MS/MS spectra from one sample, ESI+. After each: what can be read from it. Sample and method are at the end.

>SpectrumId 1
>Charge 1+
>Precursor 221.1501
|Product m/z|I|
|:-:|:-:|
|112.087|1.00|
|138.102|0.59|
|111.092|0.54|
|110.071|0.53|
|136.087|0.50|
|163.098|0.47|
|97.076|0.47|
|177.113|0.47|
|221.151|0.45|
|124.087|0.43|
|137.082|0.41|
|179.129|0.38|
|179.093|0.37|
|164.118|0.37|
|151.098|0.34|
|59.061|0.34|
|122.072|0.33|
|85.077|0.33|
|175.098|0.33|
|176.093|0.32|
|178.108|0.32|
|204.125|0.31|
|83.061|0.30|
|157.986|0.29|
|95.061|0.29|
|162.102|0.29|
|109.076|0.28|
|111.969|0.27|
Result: C10H17N6+; most likely C10H16N6 as [M+H]+. No structure assigned. A better scan would help confirm this. Retention 480 s.
Peaks:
  221.151 C10H17N6+ (precursor)
  204.125 C10H14N5+ loss of NH3
  179.129 C9H15N4+ loss of CH2N2
  178.108 C8H12N5+ loss of C2H5N
  176.093 C8H10N5+ loss of C2H7N
  175.098 C9H11N4+ loss of CH6N2
  164.118 C9H14N3+ loss of CH3N3
  163.098 C8H11N4+ loss of C2H6N2
  162.102 C9H12N3+ loss of CH5N3
  151.098 C7H11N4+ loss of C3H6N2
  138.102 C7H12N3+ loss of C3H5N3
  137.082 C6H9N4+ loss of C4H8N2
  136.087 C7H10N3+ loss of C3H7N3
  124.087 C6H10N3+ loss of C4H7N3
  122.072 C6H8N3+ loss of C4H9N3
  112.087 C5H10N3+ loss of C5H7N3
  111.092 C6H11N2+ loss of C4H6N4
  110.071 C5H8N3+ loss of C5H9N3
  109.076 C6H9N2+ loss of C4H8N4
  97.076 C5H9N2+ loss of C5H8N4
  95.061 C5H7N2+ loss of C5H10N4
  85.077 C4H9N2+ loss of C6H8N4
  83.061 C4H7N2+ loss of C6H10N4
  59.061 C2H7N2+ loss of C8H10N4

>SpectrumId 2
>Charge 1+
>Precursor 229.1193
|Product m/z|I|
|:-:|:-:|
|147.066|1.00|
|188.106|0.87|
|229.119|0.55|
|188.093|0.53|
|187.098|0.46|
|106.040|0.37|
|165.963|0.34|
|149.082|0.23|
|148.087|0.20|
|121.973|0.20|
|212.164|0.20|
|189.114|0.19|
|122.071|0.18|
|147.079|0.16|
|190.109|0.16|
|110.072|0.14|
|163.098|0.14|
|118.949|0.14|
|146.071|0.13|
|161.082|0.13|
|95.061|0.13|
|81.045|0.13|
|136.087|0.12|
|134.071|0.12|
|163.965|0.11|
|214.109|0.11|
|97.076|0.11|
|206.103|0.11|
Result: Ion formula probably C11H13N6+. The call may need more than this one scan. Retention 489 s.
Peaks:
  229.119 C11H13N6+ (precursor)
  189.114 C10H13N4+ loss of CN2
  188.106 C10H12N4+•
  188.093 C9H10N5+ loss of C2H3N
  187.098 C10H11N4+ loss of CH2N2
  163.098 C8H11N4+ loss of C3H2N2
  161.082 C8H9N4+ loss of C3H4N2
  149.082 C7H9N4+ loss of C4H4N2
  148.087 C8H10N3+ loss of C3H3N3
  147.079 C8H9N3+•
  147.066 C7H7N4+ loss of C4H6N2
  146.071 C8H8N3+ loss of C3H5N3
  136.087 C7H10N3+ loss of C4H3N3
  134.071 C7H8N3+ loss of C4H5N3
  122.071 C6H8N3+ loss of C5H5N3
  110.072 C5H8N3+ loss of C6H5N3
  106.040 C5H4N3+ loss of C6H9N3
  97.076 C5H9N2+ loss of C6H4N4
  95.061 C5H7N2+ loss of C6H6N4
  81.045 C4H5N2+ loss of C7H8N4

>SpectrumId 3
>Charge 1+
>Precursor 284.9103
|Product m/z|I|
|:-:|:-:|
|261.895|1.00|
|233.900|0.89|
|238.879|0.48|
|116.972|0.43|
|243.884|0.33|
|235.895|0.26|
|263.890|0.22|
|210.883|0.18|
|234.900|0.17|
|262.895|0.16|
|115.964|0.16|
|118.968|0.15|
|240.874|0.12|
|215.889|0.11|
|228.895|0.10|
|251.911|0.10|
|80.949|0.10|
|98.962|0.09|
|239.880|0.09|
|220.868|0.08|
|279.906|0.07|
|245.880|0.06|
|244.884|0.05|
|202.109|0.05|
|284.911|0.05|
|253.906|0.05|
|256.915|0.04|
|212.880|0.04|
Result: Reads as inorganic or metal-containing ion. Retention 493 s.

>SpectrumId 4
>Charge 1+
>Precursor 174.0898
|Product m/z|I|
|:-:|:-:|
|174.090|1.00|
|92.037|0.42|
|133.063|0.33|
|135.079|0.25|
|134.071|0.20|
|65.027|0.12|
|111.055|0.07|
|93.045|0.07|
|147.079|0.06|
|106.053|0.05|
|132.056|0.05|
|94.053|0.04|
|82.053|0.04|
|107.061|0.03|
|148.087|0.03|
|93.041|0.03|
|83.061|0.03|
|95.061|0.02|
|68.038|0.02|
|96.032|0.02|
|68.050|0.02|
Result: Mass differences fit HCN to 147.079. Small ions: 134.071 C7H8N3+, 132.056 C7H6N3+, 107.061 C6H7N2+, 95.061 C5H7N2+. No confident formula. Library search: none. Retention 478 s.

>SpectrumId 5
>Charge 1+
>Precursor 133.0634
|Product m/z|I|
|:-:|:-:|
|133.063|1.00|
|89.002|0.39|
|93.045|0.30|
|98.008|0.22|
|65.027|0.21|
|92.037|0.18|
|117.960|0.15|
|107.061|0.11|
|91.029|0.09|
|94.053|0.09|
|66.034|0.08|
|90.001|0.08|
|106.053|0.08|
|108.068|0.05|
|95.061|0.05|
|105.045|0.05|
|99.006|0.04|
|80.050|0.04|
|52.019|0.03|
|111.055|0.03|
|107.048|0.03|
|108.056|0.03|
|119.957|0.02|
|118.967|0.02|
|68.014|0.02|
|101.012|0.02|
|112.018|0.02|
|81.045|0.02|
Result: Mass differences fit HCN to 106.053. Small ions: 105.045 C6H5N2+, 95.061 C5H7N2+, 93.045 C5H5N2+, 91.029 C5H3N2+, 80.050 C5H6N+. No confident formula. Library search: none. Retention 485 s.

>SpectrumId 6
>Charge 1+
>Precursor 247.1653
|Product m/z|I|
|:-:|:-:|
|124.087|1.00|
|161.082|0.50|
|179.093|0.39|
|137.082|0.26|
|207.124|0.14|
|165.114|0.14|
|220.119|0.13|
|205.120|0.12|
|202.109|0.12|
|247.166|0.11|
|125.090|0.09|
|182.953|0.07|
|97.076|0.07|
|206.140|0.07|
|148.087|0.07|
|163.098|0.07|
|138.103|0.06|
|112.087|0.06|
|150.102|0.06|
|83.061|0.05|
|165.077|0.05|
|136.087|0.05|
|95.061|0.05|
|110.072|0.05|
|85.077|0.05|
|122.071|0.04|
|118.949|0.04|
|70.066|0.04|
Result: Possibly a dimer of the ion at 124.087. Mass differences fit C3H6 to 205.120, C2H7N to 202.109. Small ions: 165.114 C8H13N4+, 163.098 C8H11N4+, 161.082 C8H9N4+, 150.102 C8H12N3+, 148.087 C8H10N3+, 138.103 C7H12N3+, 137.082 C6H9N4+, 124.087 C6H10N3+, 112.087 C5H10N3+, 97.076 C5H9N2+, 83.061 C4H7N2+. No confident formula. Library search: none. Retention 492 s.

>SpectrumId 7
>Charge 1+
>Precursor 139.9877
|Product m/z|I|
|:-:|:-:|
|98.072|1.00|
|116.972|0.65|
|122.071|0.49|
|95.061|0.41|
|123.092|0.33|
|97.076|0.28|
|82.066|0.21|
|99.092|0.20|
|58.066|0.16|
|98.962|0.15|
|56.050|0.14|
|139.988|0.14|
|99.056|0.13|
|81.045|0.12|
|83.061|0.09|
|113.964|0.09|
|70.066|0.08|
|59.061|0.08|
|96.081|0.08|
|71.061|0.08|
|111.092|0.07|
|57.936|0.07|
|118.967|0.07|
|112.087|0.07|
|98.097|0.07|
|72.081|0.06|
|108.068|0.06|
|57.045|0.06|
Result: No confident formula. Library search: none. Retention 478 s.

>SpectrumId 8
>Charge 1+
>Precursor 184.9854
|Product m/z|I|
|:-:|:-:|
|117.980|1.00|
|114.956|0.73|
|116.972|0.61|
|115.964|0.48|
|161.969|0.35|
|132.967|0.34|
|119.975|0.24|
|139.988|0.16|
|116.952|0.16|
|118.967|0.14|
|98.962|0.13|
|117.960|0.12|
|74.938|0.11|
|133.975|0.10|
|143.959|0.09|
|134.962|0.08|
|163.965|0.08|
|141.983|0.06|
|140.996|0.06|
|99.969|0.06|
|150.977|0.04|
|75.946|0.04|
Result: Reads as inorganic or metal-containing ion. Retention 484 s.

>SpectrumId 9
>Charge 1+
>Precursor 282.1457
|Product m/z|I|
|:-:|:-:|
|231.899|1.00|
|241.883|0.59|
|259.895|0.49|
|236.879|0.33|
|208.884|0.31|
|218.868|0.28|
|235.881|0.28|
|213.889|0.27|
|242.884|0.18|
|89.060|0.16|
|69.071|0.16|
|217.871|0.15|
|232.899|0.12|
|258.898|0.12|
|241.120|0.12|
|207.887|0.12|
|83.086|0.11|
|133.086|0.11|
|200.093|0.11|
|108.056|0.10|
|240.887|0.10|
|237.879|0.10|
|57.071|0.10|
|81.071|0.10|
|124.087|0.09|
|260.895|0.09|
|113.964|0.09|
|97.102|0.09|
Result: Small ions: 133.086 C6H13O3+, 124.087 C6H10N3+, 108.056 C5H6N3+, 97.102 C7H13+, 89.060 C4H9O2+. No confident formula. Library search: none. Retention 492 s.

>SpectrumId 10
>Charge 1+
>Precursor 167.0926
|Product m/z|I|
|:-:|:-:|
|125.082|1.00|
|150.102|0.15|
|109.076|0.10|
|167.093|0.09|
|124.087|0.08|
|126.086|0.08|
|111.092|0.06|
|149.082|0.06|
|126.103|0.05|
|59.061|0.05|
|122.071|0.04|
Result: C7H11N4O+; most likely C7H10N4O as [M+H]+. No structure assigned. Class: Organonitrogen compounds. Retention 481 s.
Peaks:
  167.093 C7H11N4O+ (precursor)
  149.082 C7H9N4+ loss of H2O
  125.082 C5H9N4+ loss of C2H2O
  124.087 C6H10N3+ loss of HNCO
  122.071 C6H8N3+ loss of CH3NO
  111.092 C6H11N2+ loss of CN2O
  109.076 C6H9N2+ loss of CH2N2O
  59.061 C2H7N2+ loss of C5H4N2O
Ranked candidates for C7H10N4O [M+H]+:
  CC(=O)Nc1nc(C)nc(C)n1 (in silico), p=9%
  CC(=O)Nc1nnc(C)c(C)n1 (in silico), p=5%
  N-(4-amino-2-methylpyrimidin-5-yl)acetamide, CC(=O)Nc1cnc(C)nc1N, p=4%
  something else, p=82%

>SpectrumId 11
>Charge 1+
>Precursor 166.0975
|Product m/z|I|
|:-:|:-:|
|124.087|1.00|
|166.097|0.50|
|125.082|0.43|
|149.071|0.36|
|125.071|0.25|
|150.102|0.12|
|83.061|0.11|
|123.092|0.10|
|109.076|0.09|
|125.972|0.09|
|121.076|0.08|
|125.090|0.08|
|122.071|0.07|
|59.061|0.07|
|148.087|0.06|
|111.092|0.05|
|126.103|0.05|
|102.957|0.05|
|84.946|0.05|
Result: C8H12N3O+; most likely C8H11N3O as [M+H]+. No structure assigned. Retention 494 s.
Peaks:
  166.097 C8H12N3O+ (precursor)
  149.071 C8H9N2O+ loss of NH3
  148.087 C8H10N3+ loss of H2O
  125.071 C6H9N2O+ loss of C2H3N
  124.087 C6H10N3+ loss of C2H2O
  123.092 C7H11N2+ loss of HNCO
  122.071 C6H8N3+ loss of C2H4O
  121.076 C7H9N2+ loss of CH3NO
  111.092 C6H11N2+ loss of C2HNO
  109.076 C6H9N2+ loss of C2H3NO
  83.061 C4H7N2+ loss of C4H5NO
  59.061 C2H7N2+ loss of C6H5NO

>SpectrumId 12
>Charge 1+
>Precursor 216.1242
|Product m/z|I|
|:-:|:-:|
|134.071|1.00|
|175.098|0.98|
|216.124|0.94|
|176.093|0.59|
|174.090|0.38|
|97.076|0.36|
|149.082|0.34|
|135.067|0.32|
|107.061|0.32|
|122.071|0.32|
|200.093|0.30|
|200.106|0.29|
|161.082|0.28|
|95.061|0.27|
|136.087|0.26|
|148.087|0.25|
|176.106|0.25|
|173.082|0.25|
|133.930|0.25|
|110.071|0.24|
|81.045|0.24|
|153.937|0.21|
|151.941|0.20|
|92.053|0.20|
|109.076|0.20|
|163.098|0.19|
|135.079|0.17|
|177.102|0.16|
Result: Ion formula C11H14N5+; adduct and structure open. A better scan would help confirm this. Retention 489 s.
Peaks:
  216.124 C11H14N5+ (precursor)
  200.106 C11H12N4+•
  200.093 C10H10N5+ loss of CH4
  177.102 C8H11N5+•
  176.106 C9H12N4+•
  176.093 C8H10N5+ loss of C3H4
  175.098 C9H11N4+ loss of C2H3N
  174.090 C9H10N4+•
  173.082 C9H9N4+ loss of C2H5N
  163.098 C8H11N4+ loss of C3H3N
  161.082 C8H9N4+ loss of C3H5N
  149.082 C7H9N4+ loss of C4H5N
  148.087 C8H10N3+ loss of C3H4N2
  136.087 C7H10N3+ loss of C4H4N2
  135.079 C7H9N3+•
  135.067 C6H7N4+ loss of C5H7N
  134.071 C7H8N3+ loss of C4H6N2
  122.071 C6H8N3+ loss of C5H6N2
  110.071 C5H8N3+ loss of C6H6N2
  109.076 C6H9N2+ loss of C5H5N3
  107.061 C6H7N2+ loss of C5H7N3
  97.076 C5H9N2+ loss of C6H5N3
  95.061 C5H7N2+ loss of C6H7N3
  81.045 C4H5N2+ loss of C7H9N3

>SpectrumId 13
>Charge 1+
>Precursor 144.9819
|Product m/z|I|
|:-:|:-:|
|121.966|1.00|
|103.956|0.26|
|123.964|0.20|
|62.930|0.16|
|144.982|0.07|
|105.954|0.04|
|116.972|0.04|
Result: Reads as inorganic or metal-containing ion. Retention 483 s.

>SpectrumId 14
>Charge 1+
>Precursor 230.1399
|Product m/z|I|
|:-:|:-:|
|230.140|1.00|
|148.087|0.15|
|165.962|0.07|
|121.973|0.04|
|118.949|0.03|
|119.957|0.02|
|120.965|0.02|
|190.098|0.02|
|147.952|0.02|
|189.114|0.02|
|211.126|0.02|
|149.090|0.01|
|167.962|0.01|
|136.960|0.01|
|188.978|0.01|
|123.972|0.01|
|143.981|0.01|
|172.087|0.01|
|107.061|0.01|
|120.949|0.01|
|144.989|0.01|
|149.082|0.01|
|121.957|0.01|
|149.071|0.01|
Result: Ion formula C12H16N5+; adduct and structure open. A better scan would help confirm this. Retention 493 s.

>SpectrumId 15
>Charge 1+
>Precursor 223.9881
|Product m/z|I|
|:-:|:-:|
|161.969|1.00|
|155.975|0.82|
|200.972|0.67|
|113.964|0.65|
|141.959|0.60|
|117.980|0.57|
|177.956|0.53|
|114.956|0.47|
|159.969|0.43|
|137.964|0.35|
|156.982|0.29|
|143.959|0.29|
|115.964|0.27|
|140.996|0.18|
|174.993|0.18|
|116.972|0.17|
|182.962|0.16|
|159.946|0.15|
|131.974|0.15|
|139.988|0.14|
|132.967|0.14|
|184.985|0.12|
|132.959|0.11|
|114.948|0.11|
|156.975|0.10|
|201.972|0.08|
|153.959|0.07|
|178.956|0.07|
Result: Reads as inorganic or metal-containing ion. Retention 491 s.

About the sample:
Species: Homo sapiens
MS platform: Q Exactive
Study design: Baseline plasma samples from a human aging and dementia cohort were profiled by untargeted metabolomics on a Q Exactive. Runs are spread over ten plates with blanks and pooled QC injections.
Material: blood plasma
Dataset: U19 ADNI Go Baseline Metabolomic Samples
Tags: plasma
